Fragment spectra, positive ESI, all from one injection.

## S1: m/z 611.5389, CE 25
611.5382:100.0[precursor]  85.1015:93.3[C6H13+]  97.1014:19.0[C7H13+]  83.0859:17.5[C6H11+]  99.1170:13.7[C7H15+]  95.0858:10.4[C7H11+]  81.0703:8.8[C6H9+]  111.1169:8.3[C8H15+]  113.1325:8.0[C8H17+]  109.1012:6.5[C8H13+]  127.1481:5.9[C9H19+]  121.1014:4.9[C9H13+]  141.1634:4.7[C10H21+]  295.2411:4.3  123.1169:3.5  155.1791:3.5  119.0857:3.4  107.0856:3.3  93.0701:3.2  125.1326:3.1  133.1003:3.0  281.2831:2.8  169.1942:2.8  145.1012:2.7  131.0853:2.7  135.1169:2.4  269.2264:2.4  105.0701:2.4  225.2577:2.3  159.1173:2.1  79.0546:2.1  369.2796:2.1  371.2947:2.1  91.0547:2.0  147.1168:2.0  149.1328:1.9
What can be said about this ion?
Best ion formula, uncertain: C41H71O3+. Retention 17.6 min.

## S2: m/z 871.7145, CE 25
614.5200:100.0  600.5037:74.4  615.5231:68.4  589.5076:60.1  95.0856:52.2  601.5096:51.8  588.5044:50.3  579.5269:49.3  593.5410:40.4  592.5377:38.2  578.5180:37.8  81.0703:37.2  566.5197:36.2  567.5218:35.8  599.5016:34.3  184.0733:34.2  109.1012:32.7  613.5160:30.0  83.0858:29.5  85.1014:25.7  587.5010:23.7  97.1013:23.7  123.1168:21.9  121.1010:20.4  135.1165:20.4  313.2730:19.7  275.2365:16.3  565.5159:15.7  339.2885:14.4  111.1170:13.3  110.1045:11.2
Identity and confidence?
Low-mass fragments fit 135.1165 C10H15+, 123.1168 C9H15+, 121.1010 C9H13+, 111.1170 C8H15+, 109.1012 C8H13+, 97.1013 C7H13+, 95.0856 C7H11+, 85.1014 C6H13+, 83.0858 C6H11+, 81.0703 C6H9+. No formula scored well. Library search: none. Retention 17.6 min.

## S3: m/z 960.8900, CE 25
102.1279:100.0  677.5482:26.5  88.1124:21.3  678.5497:14.1  703.5619:7.4  81.0702:5.8[C6H9+]  95.0858:5.7[C7H11+]  656.5684:5.2  626.5179:4.9  85.1014:4.2[C6H13+]  675.5366:4.1  93.0700:3.8  649.5170:3.5  109.1013:3.3  83.0858:3.2  625.5148:3.0  704.5666:3.0  650.5224:3.0  604.5395:2.9  107.0857:2.8  97.1014:2.8  121.1014:2.7  135.1170:2.7  91.0545:2.6  131.0855:2.4  119.0856:2.1  339.2897:2.1  79.0547:2.0  105.0701:2.0
Annotation?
Best ion formula, uncertain: C61H118NO6+. A better scan would help confirm this. Retention 17.7 min.

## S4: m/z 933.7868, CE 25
933.7853:100.0[precursor]  651.5308:8.3[C41H72NaO4+]  625.5151:3.5[C39H70NaO4+]  629.5488:3.4  603.5328:2.2[C37H72NaO4+]  623.5007:1.5[C39H68NaO4+]  677.5453:1.5  95.0858:1.2[C7H11+]  627.5318:1.2[C39H72NaO4+]  653.5486:1.2  649.5146:1.1  81.0703:1.0[C6H9+]  339.2888:0.9[C21H39O3+]  599.5021:0.9  109.1014:0.8[C8H13+]  97.1013:0.7[C7H13+]  265.2520:0.7[C18H33O+]  83.0859:0.7[C6H11+]  601.5225:0.7  121.1009:0.6[C9H13+]  655.5620:0.6[C41H76NaO4+]  605.5475:0.5[C37H74NaO4+]  631.5617:0.5
What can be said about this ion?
Likely formula C59H106O6 ([M+Na]+, ion C59H106NaO6+). Class: Glycerolipids. Retention 17.7 min.

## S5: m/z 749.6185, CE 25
749.6185:100.0[precursor]  381.2753:35.0[C24H38NaO2+]  369.3516:2.1[C27H45+]  161.1320:1.0  147.1162:0.9
Annotation?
Probably CE 24:5, C51H82O2, as [M+Na]+. This ion alone may not settle the call. Retention 17.7 min.

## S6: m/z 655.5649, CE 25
655.5637:100.0[precursor]  95.0857:19.0[C7H11+]  81.0702:15.8[C6H9+]  109.1012:11.6[C8H13+]  121.1011:11.6[C9H13+]  83.0859:10.0[C6H11+]  135.1166:9.5[C10H15+]  93.0701:9.3[C7H9+]  107.0856:7.1[C8H11+]  97.1013:7.0[C7H13+]  123.1167:5.8[C9H15+]  149.1323:4.6[C11H17+]  79.0546:4.5[C6H7+]  339.2893:4.4[C21H39O3+]  317.2828:4.2  265.2519:4.2[C18H33O+]  105.0700:3.8[C8H9+]  119.0855:3.7[C9H11+]  133.1009:3.4[C10H13+]  373.3090:3.2  163.1477:3.2[C12H19+]  131.0853:3.2[C10H11+]  111.1168:3.1[C8H15+]  91.0545:3.0[C7H7+]  299.2730:3.0[C22H35+]  85.1015:3.0[C6H13+]  147.1165:2.7[C11H15+]  161.1321:2.6[C12H17+]  137.1321:2.3[C10H17+]  205.1946:2.3[C15H25+]  145.1008:2.2[C11H13+]  370.3543:2.2  159.1167:2.1[C12H15+]  175.1479:2.0[C13H19+]  177.1633:1.8[C13H21+]  173.1324:1.7[C13H17+]
Best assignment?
Best ion formula, uncertain: C43H75O4+. Retention 17.7 min.

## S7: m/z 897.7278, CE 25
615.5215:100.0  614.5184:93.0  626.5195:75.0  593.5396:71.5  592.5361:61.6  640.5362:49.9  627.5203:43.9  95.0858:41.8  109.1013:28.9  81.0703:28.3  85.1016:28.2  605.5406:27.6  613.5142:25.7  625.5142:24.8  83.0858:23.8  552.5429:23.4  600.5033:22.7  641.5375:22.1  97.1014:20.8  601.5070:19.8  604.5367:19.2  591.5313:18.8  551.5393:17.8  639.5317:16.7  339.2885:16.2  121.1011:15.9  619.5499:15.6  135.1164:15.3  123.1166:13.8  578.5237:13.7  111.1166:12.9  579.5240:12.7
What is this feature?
Composition C55H102KO6+; not identified further. This ion alone may not settle the call. Retention 17.7 min.

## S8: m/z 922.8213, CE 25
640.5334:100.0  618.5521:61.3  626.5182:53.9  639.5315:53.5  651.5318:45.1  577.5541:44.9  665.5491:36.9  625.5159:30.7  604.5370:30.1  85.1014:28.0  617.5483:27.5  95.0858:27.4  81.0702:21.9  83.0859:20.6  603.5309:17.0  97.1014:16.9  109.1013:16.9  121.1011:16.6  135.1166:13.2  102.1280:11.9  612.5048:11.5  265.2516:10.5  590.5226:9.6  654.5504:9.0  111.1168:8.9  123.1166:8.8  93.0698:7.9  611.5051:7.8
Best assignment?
Low-mass fragments fit 135.1166 C10H15+, 123.1166 C9H15+, 121.1011 C9H13+, 111.1168 C8H15+, 109.1013 C8H13+, 102.1280 C6H16N+, 97.1014 C7H13+, 95.0858 C7H11+, 93.0698 C7H9+, 85.1014 C6H13+, 83.0859 C6H11+, 81.0702 C6H9+. No formula scored well. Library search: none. Retention 17.7 min.

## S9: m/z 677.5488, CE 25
677.5484:100.0[precursor]  95.0857:20.9[C7H11+]  81.0702:19.2[C6H9+]  339.2892:15.9[C21H39O3+]  91.0545:14.9[C7H7+]  93.0701:14.1[C7H9+]  109.1012:11.9[C8H13+]  131.0854:11.5[C10H11+]  121.1011:11.3[C9H13+]  119.0855:10.8[C9H11+]  79.0546:10.5[C6H7+]  83.0859:10.1[C6H11+]  97.1014:9.7[C7H13+]  105.0700:9.6[C8H9+]  135.1166:9.3[C10H15+]  107.0856:8.9[C8H11+]  117.0698:8.6[C9H9+]  133.1010:7.3[C10H13+]  145.1008:7.0[C11H13+]  159.1165:5.2[C12H15+]  123.1167:4.8[C9H15+]  149.1322:4.6[C11H17+]  111.1169:4.5[C8H15+]  129.0697:4.4[C10H9+]  143.0853:4.4[C11H11+]  293.2829:4.3  147.1164:4.3[C11H15+]  171.1165:4.0[C13H15+]  157.1009:3.9[C12H13+]  265.2519:3.5[C18H33O+]  173.1322:3.2[C13H17+]  161.1322:3.0[C12H17+]  201.1631:2.6[C15H21+]  185.1319:2.4[C14H17+]  169.1009:2.4[C13H13+]  163.1476:2.2[C12H19+]
What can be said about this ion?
Best ion formula, uncertain: C45H73O4+. Retention 17.7 min.

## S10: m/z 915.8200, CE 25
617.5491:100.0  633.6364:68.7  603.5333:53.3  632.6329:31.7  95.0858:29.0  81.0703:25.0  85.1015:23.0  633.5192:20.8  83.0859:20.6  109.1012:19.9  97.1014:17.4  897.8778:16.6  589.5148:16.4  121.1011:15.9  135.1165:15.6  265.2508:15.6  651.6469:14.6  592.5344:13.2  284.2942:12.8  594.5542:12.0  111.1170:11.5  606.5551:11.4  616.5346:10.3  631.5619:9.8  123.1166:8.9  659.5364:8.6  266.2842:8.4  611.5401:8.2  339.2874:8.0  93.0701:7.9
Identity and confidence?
Composition C58H108NO6+; not identified further. Class: Glycerolipids. The selected precursor is its M+1 isotope peak. The spectrum may be mixed. Retention 17.7 min.

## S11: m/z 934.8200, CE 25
649.5172:100.0[C43H69O4+]  677.5483:79.1  651.5322:56.0  652.5322:49.0[C42H70NO4+]  88.1124:31.2  95.0858:25.9[C7H11+]  102.1279:23.0  81.0702:22.8[C6H9+]  630.5507:17.6  626.5190:17.5  83.0859:16.2[C6H11+]  109.1013:16.1[C8H13+]  121.1012:15.1[C9H13+]  678.5493:14.7  93.0701:14.6[C7H9+]  91.0546:13.3[C7H7+]  97.1014:12.5[C7H13+]  339.2883:10.9  131.0853:10.7[C10H11+]  107.0854:10.6[C8H11+]  135.1167:10.3[C10H15+]  650.5164:10.0[C42H68NO4+]  79.0547:9.9[C6H7+]  625.5157:9.9  119.0857:9.8[C9H11+]  604.5363:9.6  628.5344:9.5  624.4999:9.3[C40H66NO4+]  629.5504:8.8[C41H73O4+]  265.2524:8.8[C18H33O+]  105.0701:8.8[C8H9+]  623.5001:8.4  123.1166:7.9[C9H15+]  600.5028:7.8  133.1013:7.4[C10H13+]  117.0699:7.2[C9H9+]
What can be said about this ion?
Best ion formula, uncertain: C61H108NO5+. A better scan would help confirm this. Retention 17.7 min.

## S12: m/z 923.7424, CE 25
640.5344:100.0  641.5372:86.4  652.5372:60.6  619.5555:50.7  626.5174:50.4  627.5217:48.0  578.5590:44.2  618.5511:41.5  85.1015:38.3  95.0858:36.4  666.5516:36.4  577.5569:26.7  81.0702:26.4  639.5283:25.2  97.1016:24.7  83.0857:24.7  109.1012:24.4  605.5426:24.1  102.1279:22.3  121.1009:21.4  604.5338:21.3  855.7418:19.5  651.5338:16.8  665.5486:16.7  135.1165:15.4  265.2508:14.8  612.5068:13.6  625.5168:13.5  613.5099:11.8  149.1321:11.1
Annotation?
Composition C57H104KO6+; not identified further. This ion alone may not settle the call. The spectrum may be mixed. Retention 17.7 min.

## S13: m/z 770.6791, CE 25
369.3507:100.0[C27H45+]  161.1322:12.9[C12H17+]  147.1165:12.1[C11H15+]  135.1167:10.1[C10H15+]  175.1480:6.7[C13H19+]  243.2102:6.1[C18H27+]  149.1322:5.9[C11H17+]  109.1013:5.0[C8H13+]  233.2260:4.7[C17H29+]  95.0857:4.6[C7H11+]  189.1633:4.3[C14H21+]  259.2422:4.2[C19H31+]  215.1792:4.2[C16H23+]  287.2725:3.6  257.2260:3.5  203.1790:3.4  81.0703:3.4  121.1013:3.3  247.2415:3.2  123.1167:3.0  83.0859:2.7  165.1635:2.4  229.1948:2.4  273.2565:2.4  219.2093:2.3  179.1790:2.3  133.1011:2.3  97.1016:2.3  111.1165:2.3
What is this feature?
Likely formula C53H84O2 ([M+NH4]+, ion C53H88NO2+). Class: Steroids and steroid derivatives. Retention 17.7 min.

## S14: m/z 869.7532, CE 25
869.7536:100.0[precursor]  613.5149:5.7[C38H70NaO4+]  599.4993:4.5[C37H68NaO4+]  587.4996:4.0[C36H68NaO4+]  591.5333:3.9  565.5170:3.5[C34H70NaO4+]  577.5173:3.0[C35H70NaO4+]  95.0858:1.3[C7H11+]  81.0702:1.0[C6H9+]  83.0858:1.0[C6H11+]  109.1011:0.9[C8H13+]  573.4834:0.8  585.4835:0.7  97.1012:0.7[C7H13+]  85.1016:0.7[C6H13+]  551.5018:0.7  123.1167:0.6[C9H15+]
Which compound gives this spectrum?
Likely formula C54H102O6 ([M+Na]+, ion C54H102NaO6+). Class: Glycerolipids. Retention 17.7 min.

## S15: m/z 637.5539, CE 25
85.1015:100.0[C6H13+]  637.5531:91.2[precursor]  99.1170:16.5[C7H15+]  97.1013:13.7[C7H13+]  95.0858:13.0[C7H11+]  83.0859:11.3[C6H11+]  81.0702:10.4[C6H9+]  113.1326:7.9[C8H17+]  321.2566:7.6  109.1011:7.0[C8H13+]  111.1169:6.4[C8H15+]  93.0700:6.3[C7H9+]  121.1010:5.8[C9H13+]  127.1477:5.4[C9H19+]  131.0854:5.2[C10H11+]  91.0545:5.1[C7H7+]  133.1009:4.7[C10H13+]  141.1631:4.6[C10H21+]  105.0699:4.6[C8H9+]  159.1163:4.5[C12H15+]  119.0853:4.5[C9H11+]  107.0856:4.2[C8H11+]  117.0698:4.0[C9H9+]  79.0545:3.6  155.1782:3.5  145.1006:3.4  147.1163:3.3  169.1952:3.2  173.1322:3.1  135.1168:3.1  123.1168:3.1  225.2572:3.0  149.1323:2.8  281.2831:2.6  157.1011:2.5  75.0444:2.5
What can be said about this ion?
Best ion formula, uncertain: C43H73O3+. Retention 17.7 min.

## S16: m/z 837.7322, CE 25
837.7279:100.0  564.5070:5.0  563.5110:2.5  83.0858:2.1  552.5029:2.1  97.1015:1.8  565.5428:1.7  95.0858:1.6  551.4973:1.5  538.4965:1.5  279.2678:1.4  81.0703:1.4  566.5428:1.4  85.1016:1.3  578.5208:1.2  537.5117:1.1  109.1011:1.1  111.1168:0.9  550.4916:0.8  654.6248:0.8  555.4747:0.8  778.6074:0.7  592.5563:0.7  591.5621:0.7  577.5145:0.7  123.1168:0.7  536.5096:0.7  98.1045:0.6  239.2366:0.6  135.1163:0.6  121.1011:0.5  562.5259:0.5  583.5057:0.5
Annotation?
Low-mass fragments fit 123.1168 C9H15+, 121.1011 C9H13+, 111.1168 C8H15+, 109.1011 C8H13+, 97.1015 C7H13+, 95.0858 C7H11+, 85.1016 C6H13+, 83.0858 C6H11+, 81.0703 C6H9+. No formula scored well. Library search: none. Retention 17.7 min.

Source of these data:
Sample origin: Homo sapiens
Acquired on: ABI Sciex 6600 TripleTOF
Strain: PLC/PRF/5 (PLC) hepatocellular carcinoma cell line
Genotype: wild type
Material: Cultured cells
Run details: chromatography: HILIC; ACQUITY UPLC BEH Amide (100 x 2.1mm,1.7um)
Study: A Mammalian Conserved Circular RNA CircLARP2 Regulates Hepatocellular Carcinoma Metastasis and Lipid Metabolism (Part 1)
